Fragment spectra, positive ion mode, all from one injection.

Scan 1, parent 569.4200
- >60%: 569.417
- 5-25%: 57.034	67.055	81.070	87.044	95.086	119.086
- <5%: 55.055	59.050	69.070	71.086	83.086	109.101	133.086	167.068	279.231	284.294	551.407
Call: Tentative composition C36H57O5+. Confidence 0.77. tR 5.9 min.
Peak formulas, by exact mass: 569.417 = C36H57O5+ (precursor); 551.407 = C36H55O4+ (loss of H2O); 279.231 = C18H31O2+; 119.086 = C9H11+; 109.101 = C8H13+; 95.086 = C7H11+; 87.044 = C4H7O2+; 83.086 = C6H11+; 81.070 = C6H9+; 71.086 = C5H11+; 69.070 = C5H9+; 67.055 = C5H7+; 59.050 = C3H7O+; 57.034 = C3H5O+; 55.055 = C4H7+

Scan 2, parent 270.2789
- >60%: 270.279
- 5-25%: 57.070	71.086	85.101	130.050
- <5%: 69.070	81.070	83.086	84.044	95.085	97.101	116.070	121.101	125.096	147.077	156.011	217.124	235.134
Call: Tentative composition C17H36NO+. Confidence 0.78. tR 5.8 min.
Peak formulas, by exact mass: 270.279 = C17H36NO+ (precursor); 125.096 = C8H13O+ (loss of C9H23N); 121.101 = C9H13+ (loss of C8H23NO); 97.101 = C7H13+ (loss of C10H23NO); 95.085 = C7H11+ (loss of C10H25NO); 85.101 = C6H13+ (loss of C11H23NO); 83.086 = C6H11+ (loss of C11H25NO); 81.070 = C6H9+ (loss of C11H27NO); 71.086 = C5H11+ (loss of C12H25NO); 69.070 = C5H9+; 57.070 = C4H9+

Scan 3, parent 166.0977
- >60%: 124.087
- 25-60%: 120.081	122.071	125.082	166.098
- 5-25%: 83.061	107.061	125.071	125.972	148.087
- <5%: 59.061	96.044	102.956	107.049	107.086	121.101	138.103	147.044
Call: Ion C8H12N3O+, likely [M+H]+ of C8H11N3O; structure open. Confidence 0.86. tR 5.9 min.
Structure candidates for C8H11N3O [M+H]+, most likely first: N-(2,5-dimethylpyrimidin-4-yl)acetamide, CC(=O)Nc1nc(C)ncc1C (in silico), p=9%; CC(=O)Nc1cnc(C)nc1C (in silico), p=4%; CC(=O)Nc1nc(C)cnc1C (in silico), p=4%; none of these, p=83%
Peak formulas, by exact mass: 166.098 = C8H12N3O+ (precursor); 148.087 = C8H10N3+ (loss of H2O); 125.071 = C6H9N2O+ (loss of C2H3N); 124.087 = C6H10N3+ (loss of C2H2O); 122.071 = C6H8N3+ (loss of C2H4O); 107.061 = C6H7N2+ (loss of C2H5NO); 83.061 = C4H7N2+ (loss of C4H5NO)

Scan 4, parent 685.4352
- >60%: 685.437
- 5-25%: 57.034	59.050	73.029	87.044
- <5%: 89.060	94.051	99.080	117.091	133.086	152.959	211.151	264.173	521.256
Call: Tentative composition C42H63NaO4P+. This ion alone may not settle the call. tR 5.9 min.

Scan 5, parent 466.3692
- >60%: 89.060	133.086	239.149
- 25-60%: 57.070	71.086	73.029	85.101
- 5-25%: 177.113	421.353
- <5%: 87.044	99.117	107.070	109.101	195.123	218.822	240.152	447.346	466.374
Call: Small ions: 89.060 C4H9O2+, 85.101 C6H13+, 73.029 C3H5O2+, 71.086 C5H11+, 57.070 C4H9+. Commonly read as 89.060 (polyethylene glycol unit), though other structures fit. Formula: undetermined. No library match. tR 5.8 min.

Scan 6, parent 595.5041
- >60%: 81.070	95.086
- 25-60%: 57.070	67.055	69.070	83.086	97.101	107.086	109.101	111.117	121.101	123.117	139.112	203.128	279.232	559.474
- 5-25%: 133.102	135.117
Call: Small ions: 135.117 C10H15+, 133.102 C10H13+, 123.117 C9H15+, 121.101 C9H13+, 111.117 C8H15+, 109.101 C8H13+, 107.086 C8H11+, 97.101 C7H13+, 95.086 C7H11+, 83.086 C6H11+, 81.070 C6H9+, 69.070 C5H9+, 67.055 C5H7+, 57.070 C4H9+. Formula: undetermined. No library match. tR 5.9 min.

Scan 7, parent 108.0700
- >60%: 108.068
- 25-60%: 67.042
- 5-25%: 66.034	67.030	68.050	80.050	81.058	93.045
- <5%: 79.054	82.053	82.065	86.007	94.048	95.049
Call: Small ions: 93.045 C5H5N2+, 80.050 C5H6N+, 68.050 C4H6N+, 67.030 C3H3N2+, 66.034 C4H4N+. Formula: undetermined. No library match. tR 5.9 min.

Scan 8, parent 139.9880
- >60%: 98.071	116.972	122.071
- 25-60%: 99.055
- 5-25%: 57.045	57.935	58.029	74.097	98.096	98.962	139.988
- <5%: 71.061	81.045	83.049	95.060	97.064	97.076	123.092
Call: Formula: undetermined. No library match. tR 6.1 min.

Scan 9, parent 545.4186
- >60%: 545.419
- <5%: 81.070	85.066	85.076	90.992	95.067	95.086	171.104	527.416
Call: Tentative composition C34H57O5+. This scan alone may not settle the call. tR 5.9 min.

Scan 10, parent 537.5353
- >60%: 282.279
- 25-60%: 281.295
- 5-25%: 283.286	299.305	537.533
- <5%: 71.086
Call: Likely N-[2-(hexadecanoylamino)ethyl]hexadecanamide, CCCCCCCCCCCCCCCC(=O)NCCNC(=O)CCCCCCCCCCCCCCC or a close isomer (C34H68N2O2, [M+H]+). Class: Fatty Acyls. Confidence 0.72. tR 5.8 min.
Structure candidates for C34H68N2O2 [M+H]+, most likely first: N-[2-(hexadecanoylamino)ethyl]hexadecanamide, CCCCCCCCCCCCCCCC(=O)NCCNC(=O)CCCCCCCCCCCCCCC, p=72%; 2-hexyl-N-[2-(2-hexyldecanoylamino)ethyl]decanamide, CCCCCCCCC(CCCCCC)C(=O)NCCNC(=O)C(CCCCCC)CCCCCCCC, p=4%; none of these, p=24%
Peak formulas, by exact mass: 537.533 = C34H69N2O2+ (precursor); 299.305 = C18H39N2O+; 282.279 = C18H36NO+; 281.295 = C18H37N2+

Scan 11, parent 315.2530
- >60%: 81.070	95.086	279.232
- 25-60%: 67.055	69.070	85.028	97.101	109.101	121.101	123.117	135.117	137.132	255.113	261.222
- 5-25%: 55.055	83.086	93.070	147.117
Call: Tentatively the lipid FA 18:1;O2 (C18H34O4, [M+H]+). Confidence 0.53. tR 6.0 min.
Peak formulas, by exact mass: 279.232 = C18H31O2+ (loss of 2 H2O); 261.222 = C18H29O+ (loss of 3 H2O); 147.117 = C11H15+ (loss of C7H20O4); 137.132 = C10H17+ (loss of C8H18O4); 135.117 = C10H15+ (loss of C8H20O4); 123.117 = C9H15+ (loss of C9H20O4); 121.101 = C9H13+ (loss of C9H22O4); 109.101 = C8H13+; 97.101 = C7H13+; 95.086 = C7H11+; 93.070 = C7H9+; 85.028 = C4H5O2+; 83.086 = C6H11+; 81.070 = C6H9+; 69.070 = C5H9+; 67.055 = C5H7+; 55.055 = C4H7+

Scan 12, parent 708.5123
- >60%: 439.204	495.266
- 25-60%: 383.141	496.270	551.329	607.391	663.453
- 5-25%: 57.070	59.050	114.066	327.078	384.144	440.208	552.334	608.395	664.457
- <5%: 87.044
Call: Mass differences fit C2H7N to 663.453. Small ions: 59.050 C3H7O+, 57.070 C4H9+. Formula: undetermined. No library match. tR 5.9 min.

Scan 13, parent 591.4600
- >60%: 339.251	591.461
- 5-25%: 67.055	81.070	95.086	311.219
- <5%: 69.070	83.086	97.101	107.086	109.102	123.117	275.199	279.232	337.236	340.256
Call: Tentative composition C36H63O6+. This scan alone may not settle the call. tR 6.0 min.

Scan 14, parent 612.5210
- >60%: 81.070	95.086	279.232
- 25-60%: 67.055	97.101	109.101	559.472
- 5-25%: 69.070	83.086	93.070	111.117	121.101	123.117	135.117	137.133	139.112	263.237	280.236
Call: Probably FA 36:3;O4, C36H66O6, as [M+NH4]+. Confidence 0.82. tR 6.0 min.
Peak formulas, by exact mass: 559.472 = C36H63O4+ (loss of 2 H2O + NH3); 279.232 = C18H31O2+; 263.237 = C18H31O+; 139.112 = C9H15O+; 137.133 = C10H17+; 135.117 = C10H15+; 123.117 = C9H15+; 121.101 = C9H13+; 111.117 = C8H15+; 109.101 = C8H13+; 97.101 = C7H13+; 95.086 = C7H11+; 93.070 = C7H9+; 83.086 = C6H11+; 81.070 = C6H9+; 69.070 = C5H9+; 67.055 = C5H7+

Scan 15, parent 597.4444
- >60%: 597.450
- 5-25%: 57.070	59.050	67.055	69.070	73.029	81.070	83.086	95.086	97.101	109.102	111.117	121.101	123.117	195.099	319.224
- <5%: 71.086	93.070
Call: Small ions: 123.117 C9H15+, 121.101 C9H13+, 111.117 C8H15+, 109.102 C8H13+, 97.101 C7H13+, 95.086 C7H11+, 93.070 C7H9+, 83.086 C6H11+, 81.070 C6H9+, 73.029 C3H5O2+, 71.086 C5H11+, 69.070 C5H9+, 67.055 C5H7+, 59.050 C3H7O+, 57.070 C4H9+. Formula: undetermined. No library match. tR 6.0 min.

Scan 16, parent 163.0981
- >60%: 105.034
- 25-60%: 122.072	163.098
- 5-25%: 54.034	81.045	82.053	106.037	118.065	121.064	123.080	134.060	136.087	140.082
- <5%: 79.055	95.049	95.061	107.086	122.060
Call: The ion is C8H11N4+. tR 6.0 min.

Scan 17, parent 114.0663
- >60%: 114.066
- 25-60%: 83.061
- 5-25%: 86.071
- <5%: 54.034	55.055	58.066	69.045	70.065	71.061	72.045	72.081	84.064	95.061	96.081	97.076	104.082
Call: Ion C4H8N3O+, likely [M+H]+ of C4H7N3O; structure open. tR 6.0 min.

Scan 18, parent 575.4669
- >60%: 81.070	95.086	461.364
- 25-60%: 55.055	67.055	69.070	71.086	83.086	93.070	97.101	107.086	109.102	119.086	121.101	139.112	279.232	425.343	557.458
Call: Tentative composition C36H63O5+. tR 5.9 min.
Peak formulas, by exact mass: 557.458 = C36H61O4+ (loss of H2O); 461.364 = C29H49O4+ (loss of C7H14O); 279.232 = C18H31O2+; 139.112 = C9H15O+; 121.101 = C9H13+; 119.086 = C9H11+; 109.102 = C8H13+; 107.086 = C8H11+; 97.101 = C7H13+; 95.086 = C7H11+; 93.070 = C7H9+; 83.086 = C6H11+; 81.070 = C6H9+; 71.086 = C5H11+; 69.070 = C5H9+; 67.055 = C5H7+; 55.055 = C4H7+

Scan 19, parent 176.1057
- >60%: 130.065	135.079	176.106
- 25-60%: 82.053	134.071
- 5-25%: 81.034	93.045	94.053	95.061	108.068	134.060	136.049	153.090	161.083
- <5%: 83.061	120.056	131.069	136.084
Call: Tentative composition C9H15NNaO+. This ion alone may not settle the call. tR 5.9 min.

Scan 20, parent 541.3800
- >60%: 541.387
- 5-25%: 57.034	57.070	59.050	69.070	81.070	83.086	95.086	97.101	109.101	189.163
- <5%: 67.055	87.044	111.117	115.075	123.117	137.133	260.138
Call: Small ions: 137.133 C10H17+, 123.117 C9H15+, 111.117 C8H15+, 109.101 C8H13+, 97.101 C7H13+, 95.086 C7H11+, 87.044 C4H7O2+, 83.086 C6H11+, 81.070 C6H9+, 69.070 C5H9+, 67.055 C5H7+, 59.050 C3H7O+, 57.070 C4H9+, 57.034 C3H5O+. Formula: undetermined. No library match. tR 5.8 min.

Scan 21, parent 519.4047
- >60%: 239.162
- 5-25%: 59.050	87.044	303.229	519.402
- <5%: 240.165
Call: Tentative composition C32H55O5+. This scan alone may not settle the call. tR 6.0 min.

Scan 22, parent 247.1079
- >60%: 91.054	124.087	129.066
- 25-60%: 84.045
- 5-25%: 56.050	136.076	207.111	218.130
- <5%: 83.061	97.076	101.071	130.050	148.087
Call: Likely Antineoplaston A10, O=C1CCC(NC(=O)Cc2ccccc2)C(=O)N1 (C13H14N2O3, [M+H]+). Class: Carboxylic acids and derivatives. Confidence 0.79. tR 6.0 min.
Structure candidates, most likely first: Antineoplaston A10, O=C1CCC(NC(=O)Cc2ccccc2)C(=O)N1 as [M+H]+, p=79%; Phenylacetylglutamine, NC(=O)CCC(NC(=O)Cc1ccccc1)C(=O)O as [M+H-H2O]+, p=14%; none of these, p=7%
Peak formulas, by exact mass: 136.076 = C8H10NO+ (loss of C5H5NO2); 129.066 = C5H9N2O2+ (loss of C8H6O); 97.076 = C5H9N2+ (loss of C8H6O3); 91.054 = C7H7+ benzyl/tropylium; 84.045 = C4H6NO+ (loss of C9H9NO2); 83.061 = C4H7N2+ (loss of C9H8O3); 56.050 = C3H6N+ (loss of C10H9NO3)

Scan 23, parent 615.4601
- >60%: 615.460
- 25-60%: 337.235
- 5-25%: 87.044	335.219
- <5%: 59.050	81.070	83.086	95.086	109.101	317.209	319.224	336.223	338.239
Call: Ion C36H64NaO6+, likely [M+Na]+ of C36H64O6; structure open. This ion alone may not settle the call. Confidence 0.77. tR 5.9 min.
Peak formulas, by exact mass: 615.460 = C36H64NaO6+ (precursor); 337.235 = C18H34NaO4+; 335.219 = C18H32NaO4+; 319.224 = C18H32NaO3+; 317.209 = C18H30NaO3+; 87.044 = C4H7O2+; 59.050 = C3H7O+

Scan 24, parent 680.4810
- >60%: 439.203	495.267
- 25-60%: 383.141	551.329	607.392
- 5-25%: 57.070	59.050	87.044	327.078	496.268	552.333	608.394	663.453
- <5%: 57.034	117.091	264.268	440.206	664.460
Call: Likely Tris(2,4-di-tert-butylphenyl)phosphate, CC(C)(C)c1ccc(OP(=O)(Oc2ccc(C(C)(C)C)cc2C(C)(C)C)Oc2ccc(C(C)(C)C)cc2C(C)(C)C)c(C(C)(C)C)c1 (C42H63O4P, [M+NH4]+). Class: Organic phosphoric acids and derivatives. Confidence 0.85. tR 5.9 min.
Structure candidates for C42H63O4P [M+NH4]+, most likely first: Tris(2,4-di-tert-butylphenyl)phosphate, CC(C)(C)c1ccc(OP(=O)(Oc2ccc(C(C)(C)C)cc2C(C)(C)C)Oc2ccc(C(C)(C)C)cc2C(C)(C)C)c(C(C)(C)C)c1, p=85%; none of these, p=15%
Peak formulas, by exact mass: 663.453 = C42H64O4P+ (loss of NH3); 607.392 = C38H56O4P+ (loss of C4H11N); 551.329 = C34H48O4P+ (loss of C8H19N); 495.267 = C30H40O4P+ (loss of C12H27N); 439.203 = C26H32O4P+; 383.141 = C22H24O4P+; 327.078 = C18H16O4P+; 59.050 = C3H7O+; 57.070 = C4H9+

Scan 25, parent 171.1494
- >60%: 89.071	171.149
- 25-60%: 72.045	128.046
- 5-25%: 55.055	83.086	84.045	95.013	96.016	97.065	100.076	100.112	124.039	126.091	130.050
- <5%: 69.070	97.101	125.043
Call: [M+H]+ of C9H18N2O; a weak lead is 3-Cyclohexyl-1,1-dimethylurea, CN(C)C(=O)NC1CCCCC1 or something close to it. Confidence 0.57. tR 6.1 min.
Structure candidates for C9H18N2O [M+H]+, most likely first: 3-Cyclohexyl-1,1-dimethylurea, CN(C)C(=O)NC1CCCCC1, p=45%; none of these, p=55%
Peak formulas, by exact mass: 171.149 = C9H19N2O+ (precursor); 126.091 = C7H12NO+ (loss of C2H7N); 100.112 = C6H14N+ (loss of C3H5NO); 100.076 = C5H10NO+ (loss of C4H9N); 97.065 = C6H9O+ (loss of C3H10N2); 89.071 = C3H9N2O+ (loss of C6H10); 84.045 = C4H6NO+ (loss of C5H13N); 83.086 = C6H11+ (loss of C3H8N2O); 72.045 = C3H6NO+ (loss of C6H13N); 69.070 = C5H9+ (loss of C4H10N2O); 55.055 = C4H7+ (loss of C5H12N2O)

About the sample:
Organism or sample type: Homo sapiens
Acquired on: Q Exactive
Clinical group: healthy
Material: urine
Method: C18 positive ESI, Q Exactive
Extract: methanol
Data set: Amerindians UrbanizationGradient
